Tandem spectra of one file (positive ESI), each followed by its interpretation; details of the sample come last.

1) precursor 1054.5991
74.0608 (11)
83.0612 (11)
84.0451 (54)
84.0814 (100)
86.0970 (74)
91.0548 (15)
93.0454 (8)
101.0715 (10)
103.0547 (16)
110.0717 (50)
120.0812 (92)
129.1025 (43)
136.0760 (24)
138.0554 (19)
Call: Small ions: 120.0812 C8H10N+, 86.0970 C5H12N+, 84.0814 C5H10N+. Possible markers: 120.0812 (phenylalanine immonium), 86.0970 (leucine or isoleucine immonium), 84.0814 (lysine or pipecolate immonium). No confident formula. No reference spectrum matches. RT 6.0 min.

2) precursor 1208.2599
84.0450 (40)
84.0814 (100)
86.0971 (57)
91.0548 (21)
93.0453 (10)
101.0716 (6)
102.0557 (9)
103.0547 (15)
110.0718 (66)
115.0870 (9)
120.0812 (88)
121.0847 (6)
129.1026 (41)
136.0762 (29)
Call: Small ions: 120.0812 C8H10N+, 110.0718 C5H8N3+, 84.0814 C5H10N+. Possible markers: 120.0812 (phenylalanine immonium), 110.0718 (histidine immonium), 84.0814 (lysine or pipecolate immonium). No confident formula. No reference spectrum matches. RT 6.0 min.

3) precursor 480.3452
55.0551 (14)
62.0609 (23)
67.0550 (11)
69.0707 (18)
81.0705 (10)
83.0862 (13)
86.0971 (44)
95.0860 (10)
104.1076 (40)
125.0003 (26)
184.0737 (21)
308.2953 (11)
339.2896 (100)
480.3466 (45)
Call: Assigned ions: 339.2896 C21H39O3+, 184.0737 C5H15NO4P+, 125.0003 C2H6O4P+, 104.1076 C5H14NO+, 86.0971 C5H12N+, 62.0609 C2H8NO+. Probably LPC O-16:1, C24H50NO6P, as [M+H]+. Estimated probability 0.85. RT 3.0 min.

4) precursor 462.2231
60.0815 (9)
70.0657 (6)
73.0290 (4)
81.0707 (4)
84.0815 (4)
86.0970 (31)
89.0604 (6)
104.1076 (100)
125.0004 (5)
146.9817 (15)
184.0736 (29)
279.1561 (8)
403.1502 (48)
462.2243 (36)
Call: Fragment formulas: 403.1502 C16H29NaO8P+, 146.9817 C2H5NaO4P+, 104.1076 C5H14NO+, 86.0970 C5H12N+. Probably PC 11:0, C19H38NO8P, as [M+Na]+. Estimated probability 0.72. RT 2.5 min.

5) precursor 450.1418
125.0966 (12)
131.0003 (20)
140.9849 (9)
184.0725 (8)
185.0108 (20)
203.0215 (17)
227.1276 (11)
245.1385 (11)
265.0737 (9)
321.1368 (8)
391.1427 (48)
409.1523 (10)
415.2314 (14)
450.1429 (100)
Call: Ion C25H21N3NaO4+, likely [M+Na]+ of C25H21N3O4; structure open. This ion alone may not settle the call. Estimated probability 0.76. RT 2.6 min.

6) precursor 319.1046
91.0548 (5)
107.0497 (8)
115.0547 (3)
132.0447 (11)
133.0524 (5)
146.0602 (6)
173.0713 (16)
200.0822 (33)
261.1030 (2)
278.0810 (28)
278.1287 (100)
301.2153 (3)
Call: Tentative composition C17H16N2NaO3+. This ion alone may not settle the call. Much of the strong signal is not assigned to this ion. RT 2.6 min.

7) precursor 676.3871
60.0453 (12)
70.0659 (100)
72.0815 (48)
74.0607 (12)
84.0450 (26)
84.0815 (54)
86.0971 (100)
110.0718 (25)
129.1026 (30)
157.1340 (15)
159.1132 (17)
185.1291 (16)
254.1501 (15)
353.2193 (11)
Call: Small ions: 86.0971 C5H12N+, 84.0815 C5H10N+, 70.0659 C4H8N+. Possible markers: 86.0971 (leucine or isoleucine immonium), 84.0815 (lysine or pipecolate immonium), 70.0659 (proline immonium). No confident formula. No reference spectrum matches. RT 2.3 min.

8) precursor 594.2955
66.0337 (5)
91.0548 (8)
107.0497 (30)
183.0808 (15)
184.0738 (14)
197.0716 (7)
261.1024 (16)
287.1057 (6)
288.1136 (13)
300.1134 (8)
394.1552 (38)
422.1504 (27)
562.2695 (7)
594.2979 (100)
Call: Small ions: 107.0497 C7H7O+, 91.0548 C7H7+, 66.0337 C4H4N+. Possible markers: 91.0548 (benzyl or tropylium). Tentative formulas, best first: C36H40N3O5+, score 0.14. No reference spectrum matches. RT 2.8 min.

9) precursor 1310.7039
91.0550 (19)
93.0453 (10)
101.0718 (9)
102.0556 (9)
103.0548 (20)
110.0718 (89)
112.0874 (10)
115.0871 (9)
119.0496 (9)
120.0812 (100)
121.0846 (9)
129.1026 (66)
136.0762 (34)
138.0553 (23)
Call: Small ions: 136.0762 C8H10NO+, 120.0812 C8H10N+, 110.0718 C5H8N3+. Possible markers: 136.0762 (tyrosine immonium), 120.0812 (phenylalanine immonium), 110.0718 (histidine immonium). No confident formula. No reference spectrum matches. RT 2.6 min.

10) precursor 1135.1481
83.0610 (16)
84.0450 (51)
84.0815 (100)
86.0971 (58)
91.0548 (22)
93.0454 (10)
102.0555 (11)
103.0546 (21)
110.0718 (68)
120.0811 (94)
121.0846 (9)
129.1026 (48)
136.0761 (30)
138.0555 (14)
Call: Small ions: 120.0811 C8H10N+, 110.0718 C5H8N3+, 84.0815 C5H10N+. Possible markers: 120.0811 (phenylalanine immonium), 110.0718 (histidine immonium), 84.0815 (lysine or pipecolate immonium). No confident formula. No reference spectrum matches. RT 6.0 min.

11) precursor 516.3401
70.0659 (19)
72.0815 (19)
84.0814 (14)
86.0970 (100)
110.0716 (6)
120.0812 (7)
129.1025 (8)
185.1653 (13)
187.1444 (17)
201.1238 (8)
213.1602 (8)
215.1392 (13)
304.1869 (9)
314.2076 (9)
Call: Peaks explained: 187.1444 C9H19N2O2+, 86.0970 C5H12N+, 72.0815 C4H10N+, 70.0659 C4H8N+. Ion C24H46N5O7+, likely [M+H]+ of C24H45N5O7; structure open. Estimated probability 0.84. RT 2.3 min.

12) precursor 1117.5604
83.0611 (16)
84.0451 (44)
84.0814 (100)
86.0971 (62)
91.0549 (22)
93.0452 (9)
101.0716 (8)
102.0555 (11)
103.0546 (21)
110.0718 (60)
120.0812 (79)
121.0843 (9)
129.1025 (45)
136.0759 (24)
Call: Small ions: 120.0812 C8H10N+, 86.0971 C5H12N+, 84.0814 C5H10N+. Possible markers: 120.0812 (phenylalanine immonium), 86.0971 (leucine or isoleucine immonium), 84.0814 (lysine or pipecolate immonium). No confident formula. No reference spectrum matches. RT 6.0 min.

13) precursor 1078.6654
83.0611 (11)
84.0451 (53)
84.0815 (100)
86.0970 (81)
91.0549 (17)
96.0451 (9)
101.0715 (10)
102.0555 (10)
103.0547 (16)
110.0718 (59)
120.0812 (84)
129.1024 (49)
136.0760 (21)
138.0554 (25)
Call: Small ions: 120.0812 C8H10N+, 86.0970 C5H12N+, 84.0815 C5H10N+. Possible markers: 120.0812 (phenylalanine immonium), 86.0970 (leucine or isoleucine immonium), 84.0815 (lysine or pipecolate immonium). No confident formula. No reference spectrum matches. RT 5.9 min.

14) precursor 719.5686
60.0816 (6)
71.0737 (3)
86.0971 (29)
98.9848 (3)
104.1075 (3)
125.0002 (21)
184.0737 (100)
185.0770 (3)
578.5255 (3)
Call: Peaks explained: 184.0737 C5H15NO4P+, 125.0002 C2H6O4P+, 86.0971 C5H12N+, 60.0816 C3H10N+. Ion C39H80N2O7P+, likely [M+H]+ of C39H79N2O7P; structure open. Estimated probability 0.87. RT 5.7 min.

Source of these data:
Sample origin: Mus musculus
Instrument: Q Exactive Plus
Method: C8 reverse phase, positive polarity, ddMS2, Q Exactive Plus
Latitude and longitude as deposited: 35.19 N, 97.44 W
Material: lung tissue
Health: influenza
Extract: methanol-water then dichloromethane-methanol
Treatment: influenza A virus infection
Project: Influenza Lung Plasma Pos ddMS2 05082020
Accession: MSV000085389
